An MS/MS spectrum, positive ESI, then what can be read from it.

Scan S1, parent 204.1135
68.0500;14 "C4H6N+"
70.0655;6 "C4H8N+"
82.0654;4 "C5H8N+"
120.0812;8 "C8H10N+"
137.1078;4 "C8H13N2+"
138.0552;3
161.0712;100 "C9H9N2O+"
162.0747;4
174.0915;7
179.1179;5
187.0870;4 "C11H11N2O+"
188.1073;7
189.0666;13
189.1029;4
Best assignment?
Best ion formula, uncertain: C11H14N3O+. Estimated probability 0.52. RT 148 s.

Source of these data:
Source: Homo sapiens
MS platform: Q Exactive
Method: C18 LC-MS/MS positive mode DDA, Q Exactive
Treatment: hydrogen peroxide bleaching
Material: tooth crown (enamel and dentin)
Study: phase 3 300 human teeth samples
